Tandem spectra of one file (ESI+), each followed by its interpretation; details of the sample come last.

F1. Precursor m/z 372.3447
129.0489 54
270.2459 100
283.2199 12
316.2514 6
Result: Best ion formula, uncertain: C22H46NO3+. A better scan would help confirm this. Some main peaks are unassigned, so the spectrum may be mixed. Eluted at 1552 s.

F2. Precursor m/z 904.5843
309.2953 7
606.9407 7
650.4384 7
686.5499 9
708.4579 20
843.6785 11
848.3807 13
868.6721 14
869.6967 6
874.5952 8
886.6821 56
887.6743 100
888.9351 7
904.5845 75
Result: Best ion formula, uncertain: C47H87NO13P+. A better scan would help confirm this. Some main peaks are unassigned, so the spectrum may be mixed. Eluted at 1552 s.

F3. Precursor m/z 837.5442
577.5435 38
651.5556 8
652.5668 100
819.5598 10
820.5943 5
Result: Best ion formula, uncertain: C43H82O13P+. Another ion of the same compound would help confirm this. Eluted at 1554 s.

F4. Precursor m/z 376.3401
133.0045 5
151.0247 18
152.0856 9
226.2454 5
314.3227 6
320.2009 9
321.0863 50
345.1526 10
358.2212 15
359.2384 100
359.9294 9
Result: Best ion formula, uncertain: C21H46NO4+. A better scan would help confirm this. Some main peaks are unassigned, so the spectrum may be mixed. Eluted at 1555 s.

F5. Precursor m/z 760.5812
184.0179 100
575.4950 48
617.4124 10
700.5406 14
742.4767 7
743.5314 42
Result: Ion formula C42H83NO8P+; adduct and structure open. A better scan would help confirm this. Some main peaks are unassigned, so the spectrum may be mixed. Eluted at 1555 s.

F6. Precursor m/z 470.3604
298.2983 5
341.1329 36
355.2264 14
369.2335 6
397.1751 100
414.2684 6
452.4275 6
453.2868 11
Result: Ion formula C30H48NO3+; adduct and structure open. A better scan would help confirm this. Some main peaks are unassigned, so the spectrum may be mixed. Eluted at 1556 s.

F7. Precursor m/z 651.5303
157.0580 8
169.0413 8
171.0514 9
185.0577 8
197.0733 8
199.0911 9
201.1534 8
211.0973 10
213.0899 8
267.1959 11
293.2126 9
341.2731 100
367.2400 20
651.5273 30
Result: Best ion formula, uncertain: C43H71O4+. A better scan would help confirm this. Some main peaks are unassigned, so the spectrum may be mixed. Eluted at 1559 s.

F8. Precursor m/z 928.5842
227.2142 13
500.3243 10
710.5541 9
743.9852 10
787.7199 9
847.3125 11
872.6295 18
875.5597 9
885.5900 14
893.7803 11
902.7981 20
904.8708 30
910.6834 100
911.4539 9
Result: Best ion formula, uncertain: C49H87NO13P+. A better scan would help confirm this. Some main peaks are unassigned, so the spectrum may be mixed. Eluted at 1560 s.

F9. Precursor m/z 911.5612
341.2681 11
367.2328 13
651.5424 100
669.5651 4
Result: A weak lead: PI 40:6, C49H83O13P, [M+H]+. A better scan would help confirm this. (p = 0.62). Eluted at 1561 s.

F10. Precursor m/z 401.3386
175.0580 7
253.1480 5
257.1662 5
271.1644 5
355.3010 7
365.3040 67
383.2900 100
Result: Ion formula C27H45O2+; adduct and structure open. A better scan would help confirm this. Some main peaks are unassigned, so the spectrum may be mixed. Eluted at 1564 s.

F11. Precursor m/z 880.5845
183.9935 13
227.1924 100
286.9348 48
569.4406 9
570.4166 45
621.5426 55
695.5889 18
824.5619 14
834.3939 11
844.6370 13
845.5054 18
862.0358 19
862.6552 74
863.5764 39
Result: Best ion formula, uncertain: C45H87NO13P+. A better scan would help confirm this. Eluted at 1565 s.

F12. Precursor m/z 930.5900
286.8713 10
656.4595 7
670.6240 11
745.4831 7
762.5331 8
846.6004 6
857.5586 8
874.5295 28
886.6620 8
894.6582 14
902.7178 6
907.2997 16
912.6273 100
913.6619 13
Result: Best ion formula, uncertain: C49H87NO13P+. The selected precursor is its M+2 isotope peak. Eluted at 1566 s.

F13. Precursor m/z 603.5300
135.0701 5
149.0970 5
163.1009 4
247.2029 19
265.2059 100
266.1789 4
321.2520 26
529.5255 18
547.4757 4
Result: Best ion formula, uncertain: C39H71O4+. A better scan would help confirm this. Some main peaks are unassigned, so the spectrum may be mixed. Eluted at 1568 s.

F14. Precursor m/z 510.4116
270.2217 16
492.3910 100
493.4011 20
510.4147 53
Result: Ion formula C30H56NO5+; adduct and structure open. A better scan would help confirm this. Some main peaks are unassigned, so the spectrum may be mixed. Eluted at 1569 s.

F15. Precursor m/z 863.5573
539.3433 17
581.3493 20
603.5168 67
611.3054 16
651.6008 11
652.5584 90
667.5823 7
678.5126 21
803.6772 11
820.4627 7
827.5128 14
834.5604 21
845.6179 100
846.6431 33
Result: Best ion formula, uncertain: C45H84O13P+. A better scan would help confirm this. Eluted at 1570 s.

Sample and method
Organism or sample type: Homo sapiens
MS platform: LTQ Orbitrap Velos
Study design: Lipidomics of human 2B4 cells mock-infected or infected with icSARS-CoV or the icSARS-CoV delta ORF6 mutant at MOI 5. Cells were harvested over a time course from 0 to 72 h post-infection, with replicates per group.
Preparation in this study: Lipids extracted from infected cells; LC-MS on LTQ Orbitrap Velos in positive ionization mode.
Strain: 2B4
Time: 0 h post-infection
Treatment: icSARS-CoV infection
Dose: MOI 5
Method: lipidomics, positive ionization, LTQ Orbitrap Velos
Material: cells
Study: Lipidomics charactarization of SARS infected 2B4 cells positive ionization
Tags: proteomics
Accession: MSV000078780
